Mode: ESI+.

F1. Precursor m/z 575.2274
dominant: 337.1031 [C18H18NaO5+] 365.1342 [C20H22NaO5+] 261.1052
intermediate: 338.1042 233.0717 337.0525 262.1100 365.0774 249.1548
minor: 366.1400 227.1272 261.0436 366.0958 267.0081 245.1127 [C13H18NaO3+] 573.2596 404.2178 153.0884 [C7H14NaO2+] 573.3182 107.0870 [C8H11+] 310.2282 539.3337
Interpretation: Likely formula C31H36O9 ([M+Na]+, ion C31H36NaO9+). A better scan would help confirm this. tR 4.9 min.

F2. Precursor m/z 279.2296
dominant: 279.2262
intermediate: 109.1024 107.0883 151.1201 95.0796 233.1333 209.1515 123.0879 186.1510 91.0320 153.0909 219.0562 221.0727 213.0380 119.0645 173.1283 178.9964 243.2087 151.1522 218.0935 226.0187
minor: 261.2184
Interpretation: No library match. No formula scored well. Mass differences fit H2O to 261.2184, 2 H2O to 243.2087. tR 4.9 min.

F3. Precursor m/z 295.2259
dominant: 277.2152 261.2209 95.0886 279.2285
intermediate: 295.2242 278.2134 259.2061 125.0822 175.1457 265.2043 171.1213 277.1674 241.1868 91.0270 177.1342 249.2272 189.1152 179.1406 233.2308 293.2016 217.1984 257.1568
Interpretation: Ion formula C18H31O3+; adduct and structure open. Much of the strong signal is not assigned to this ion. tR 5.0 min.

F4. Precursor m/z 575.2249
dominant: 337.1055 261.1055 365.1314
intermediate: 227.1270 387.1986 338.1103 189.1106 [C9H17O4+] 557.2965 366.1391 265.1403 [C13H22NaO4+] 262.0900 245.1401 [C12H21O5+]
minor: 262.1174 199.0972 [C10H15O4+] 338.0745 366.1169 337.2478 149.0628 559.3275 333.1468 573.3550 365.0786
Interpretation: Likely formula C31H36O9 ([M+Na]+, ion C31H36NaO9+). A better scan would help confirm this. tR 4.9 min.

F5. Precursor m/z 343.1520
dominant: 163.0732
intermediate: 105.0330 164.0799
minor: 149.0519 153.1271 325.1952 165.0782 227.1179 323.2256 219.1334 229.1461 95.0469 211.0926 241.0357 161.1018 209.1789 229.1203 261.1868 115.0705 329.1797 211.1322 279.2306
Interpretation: Ion formula C20H23O5+; adduct and structure open. A better scan would help confirm this. Much of the strong signal is not assigned to this ion. tR 5.1 min.

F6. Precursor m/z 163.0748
dominant: 163.0745 [C10H11O2+ (precursor)]
intermediate: 105.0341 [C7H5O+ (C3H6O lost)] 91.0547 [C7H7+ (C3H4O2 lost)]
minor: 131.0483 [C9H7O+ (CH4O lost)]
Interpretation: Likely formula C10H10O2 ([M+H]+, ion C10H11O2+). tR 5.0 min.
Structure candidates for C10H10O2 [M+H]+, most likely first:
[6-(2-methoxyethenyl)cyclohexa-2,4-dien-1-ylidene]methanone, COC=CC1C=CC=CC1=C=O 26%
Benzoylacetone, CC(=O)CC(=O)c1ccccc1 15%
3-methoxy-2H-chromene, COC1=Cc2ccccc2OC1 11%
Allyl benzoate, C=CCOC(=O)c1ccccc1 11%
not listed 37%

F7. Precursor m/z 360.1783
dominant: 163.0738 [C10H11O2+ (C10H15NO3 lost)]
intermediate: 105.0359 179.0693 [C10H11O3+ (C10H15NO2 lost)] 148.1334 [C7H18NO2+]
minor: 161.0961 [C11H13O+ (C9H13NO4 lost)] 323.2144 145.0612 135.1254 121.0302 [C7H5O2+] 167.1040 150.0648 153.1237 164.0709 [C9H10NO2+ (C11H16O3 lost)] 180.0724 294.2036 261.2200 343.2185 166.0894 155.1137 207.1348 160.1025 215.0644
Interpretation: Best ion formula, uncertain: C20H26NO5+. A better scan would help confirm this. tR 5.1 min.

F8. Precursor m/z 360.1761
dominant: 163.0755 [C10H11O2+ (C10H15NO3 lost)]
intermediate: 163.0444 133.0933 164.0769
minor: 135.1092 105.0183 [C3H5O4+] 139.0655 357.2310 164.0603 312.2302 175.1085 296.1970 127.0909 93.0713 [C7H9+] 141.0868 165.0785 325.9827 358.2867 323.2278 260.1671 [C16H22NO2+ (C4H4O3 lost)] 358.2288 250.0958
Interpretation: Best ion formula, uncertain: C20H26NO5+. A better scan would help confirm this. tR 5.2 min.

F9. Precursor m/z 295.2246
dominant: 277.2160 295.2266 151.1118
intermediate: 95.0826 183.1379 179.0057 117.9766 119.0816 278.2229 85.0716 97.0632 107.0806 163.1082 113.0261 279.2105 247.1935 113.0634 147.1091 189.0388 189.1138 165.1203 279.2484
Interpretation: Best ion formula, uncertain: C18H31O3+. Much of the strong signal is not assigned to this ion. tR 5.1 min.

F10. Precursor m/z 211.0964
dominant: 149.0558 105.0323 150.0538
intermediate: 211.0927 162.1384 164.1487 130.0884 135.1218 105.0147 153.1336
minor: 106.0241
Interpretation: Best ion formula, uncertain: C11H15O4+. A better scan would help confirm this. Much of the strong signal is not assigned to this ion. tR 5.0 min.

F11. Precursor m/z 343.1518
dominant: 163.0741 [C10H11O2+ (piece *CC(C)OC(=O)c1ccccc1)]
intermediate: 149.0600 [C9H9O2+ (piece *C(C)OC(=O)c1ccccc1)] 105.0296
minor: 133.0341 163.1467 [C12H19+ (C8H4O5 lost)] 177.0419 164.0760 112.0907 145.0946 341.0504 323.2193 341.2113 229.1429 307.2311 117.0987 95.0827 162.8969 238.9986 106.0319 193.1078 189.1269 243.1217
Interpretation: Likely Di(propylene glycol) dibenzoate, CC(COCC(C)OC(=O)c1ccccc1)OC(=O)c1ccccc1 (C20H22O5, [M+H]+). tR 5.1 min.
Structure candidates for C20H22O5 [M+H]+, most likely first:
Di(propylene glycol) dibenzoate, CC(COCC(C)OC(=O)c1ccccc1)OC(=O)c1ccccc1 83%
2-(2-benzoyloxypropoxy)propyl benzoate, CC(COC(=O)c1ccccc1)OCC(C)OC(=O)c1ccccc1 3%
not listed 14%

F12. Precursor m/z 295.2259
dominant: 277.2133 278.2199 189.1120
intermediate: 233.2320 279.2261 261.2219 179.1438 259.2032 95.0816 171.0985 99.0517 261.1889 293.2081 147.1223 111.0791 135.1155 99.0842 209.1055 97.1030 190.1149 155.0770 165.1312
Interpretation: Best ion formula, uncertain: C18H31O3+. Much of the strong signal is not assigned to this ion. tR 5.0 min.

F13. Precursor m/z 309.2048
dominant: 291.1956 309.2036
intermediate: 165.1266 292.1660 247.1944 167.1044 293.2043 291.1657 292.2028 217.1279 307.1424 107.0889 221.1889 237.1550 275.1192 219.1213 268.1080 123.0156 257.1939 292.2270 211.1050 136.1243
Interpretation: Best ion formula, uncertain: C18H29O4+. tR 5.2 min.

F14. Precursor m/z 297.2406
dominant: 279.2294 [C18H31O2+ (H2O lost)]
intermediate: 261.2275 127.1118 [C8H15O+ (C10H18O2 lost)] 261.2006 233.2269 [C17H29+ (CH2O2 + H2O lost)] 257.2423 279.1565 195.1393 [C12H19O2+ (C6H14O lost)] 91.0563 163.0767 153.1259 [C10H17O+ (C8H16O2 lost)] 123.1175 [C9H15+ (C9H18O3 lost)]
minor: 128.1131 295.2303 281.2050 251.1991 [C16H27O2+ (C2H6O lost)] 262.2224 243.2084 [C18H27+ (3 H2O lost)] 157.0890 93.0608 280.2313 141.0965
Interpretation: Best ion formula, uncertain: C18H33O3+. tR 4.9 min.

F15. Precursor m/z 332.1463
dominant: 149.0598 [C9H9O2+ (C9H13NO3 lost)]
intermediate: 150.0633 149.0352 105.0256 294.2621
minor: 313.2964 316.1213 [C17H18NO5+ (CH4 lost)] 297.2424 135.0848 294.1685 294.2106 278.1974 145.0857 [C7H13O3+ (C11H9NO2 lost)] 193.1235 [C12H17O2+ (C6H5NO3 lost)] 109.0736 126.0942 83.0904 141.0963 173.1179 [C9H17O3+ (C9H5NO2 lost)] 295.2723 146.1092 156.0847
Interpretation: Likely formula C18H18O5 ([M+NH4]+, ion C18H22NO5+). A better scan would help confirm this. tR 5.1 min.
Structure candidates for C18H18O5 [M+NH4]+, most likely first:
Diethylene glycol dibenzoate, O=C(OCCOCCOC(=O)c1ccccc1)c1ccccc1 32%
not listed 68%

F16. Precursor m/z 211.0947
dominant: 149.0594 [C9H9O2+ (piece *CCOC(=O)c1ccccc1)]
intermediate: 105.0360 150.0664 211.0978 [C11H15O4+ (precursor)] 106.0281 105.0039 154.0205
minor: 174.9787 126.0642 149.0024 209.1830 150.8112
Interpretation: Likely 2-(2-Hydroxyethoxy)ethyl benzoate, O=C(OCCOCCO)c1ccccc1 (C11H14O4, [M+H]+). Class: Benzene and substituted derivatives. A better scan would help confirm this. tR 5.0 min.
Structure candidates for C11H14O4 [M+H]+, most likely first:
2-(2-Hydroxyethoxy)ethyl benzoate, O=C(OCCOCCO)c1ccccc1 77%
not listed 23%

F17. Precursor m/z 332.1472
dominant: 149.0586 [C9H9O2+ (C9H13NO3 lost)]
intermediate: 189.1145 150.0635 105.0352 [C7H5O+] 278.2194
minor: 277.2024 149.0291 189.0851 315.1222 [C18H19O5+ (NH3 lost)] 181.0520 233.1842 150.0234 255.0947 313.1463 125.1116 227.2016 329.1172 163.0780 267.2094 297.2295 153.0878 267.0526
Interpretation: Best ion formula, uncertain: C18H22NO5+. tR 5.1 min.
Structure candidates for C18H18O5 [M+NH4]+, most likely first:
Diethylene glycol dibenzoate, O=C(OCCOCCOC(=O)c1ccccc1)c1ccccc1 17%
not listed 83%

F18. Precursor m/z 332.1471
dominant: 149.0599 [C9H9O2+ (C9H13NO3 lost)]
intermediate: 150.0664
minor: 295.2299 193.1117 299.2167 93.0519 176.0222 175.0981 [C8H15O4+ (C10H7NO lost)] 273.0998 135.1111 279.2259 151.0654 231.0551 296.1755 128.1087 [C7H14NO+] 288.1176 201.0753 277.1874 148.9625 149.0031 137.0991 223.0625
Interpretation: Best ion formula, uncertain: C18H22NO5+. A better scan would help confirm this. tR 5.0 min.

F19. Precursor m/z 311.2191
dominant: 275.1981 [C18H27O2+ (2 H2O lost)] 293.2085 [C18H29O3+ (H2O lost)]
intermediate: 276.2049 189.1140 [C9H17O4+ (C9H14 lost)] 191.1439 [C13H19O+ (C5H12O3 lost)] 275.1562 171.0973 173.1319 107.0879 294.2168 95.0874 311.2171 309.2094 121.0996 [C9H13+ (C9H18O4 lost)] 195.1339 257.1810
minor: 93.0722 169.1284 85.0660 [C5H9O+] 191.1099 155.0541 293.1519
Interpretation: Likely formula C18H30O4 ([M+H]+, ion C18H31O4+). A better scan would help confirm this. tR 4.9 min.

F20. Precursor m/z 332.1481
dominant: 149.0593 [C9H9O2+ (C9H13NO3 lost)]
intermediate: 279.2328 279.1919 297.2451 173.1193 105.0301
minor: 150.0580 297.2157 155.0657 159.1049 157.0984 189.1072 189.0936 296.1591 315.2117 151.0539 [C12H7+ (C6H15NO5 lost)] 219.2086 207.1063 95.0804 123.0990 283.1187 210.8795
Interpretation: Best ion formula, uncertain: C18H22NO5+. tR 4.9 min.
Structure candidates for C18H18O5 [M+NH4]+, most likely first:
Diethylene glycol dibenzoate, O=C(OCCOCCOC(=O)c1ccccc1)c1ccccc1 18%
not listed 82%

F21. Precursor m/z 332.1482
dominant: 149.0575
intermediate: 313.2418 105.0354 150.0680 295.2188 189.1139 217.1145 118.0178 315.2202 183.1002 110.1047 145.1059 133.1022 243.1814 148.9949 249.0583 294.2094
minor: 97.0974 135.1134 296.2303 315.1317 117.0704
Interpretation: Best ion formula, uncertain: C18H22NO5+. Much of the strong signal is not assigned to this ion. tR 5.0 min.

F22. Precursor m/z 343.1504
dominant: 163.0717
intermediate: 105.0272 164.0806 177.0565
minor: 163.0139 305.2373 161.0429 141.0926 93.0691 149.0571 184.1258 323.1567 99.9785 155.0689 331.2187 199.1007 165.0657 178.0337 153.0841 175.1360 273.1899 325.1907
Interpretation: Ion formula C20H23O5+; adduct and structure open. A better scan would help confirm this. Much of the strong signal is not assigned to this ion. tR 5.1 min.

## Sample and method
Organism: Homo sapiens
MS platform: maXis
Run details: extract: 80% methanol; material: skin swab; clinical group: deceased; treatment: decomposition of donor body outdoors; method: reverse phase C18, positive ESI, maXis II
Dataset: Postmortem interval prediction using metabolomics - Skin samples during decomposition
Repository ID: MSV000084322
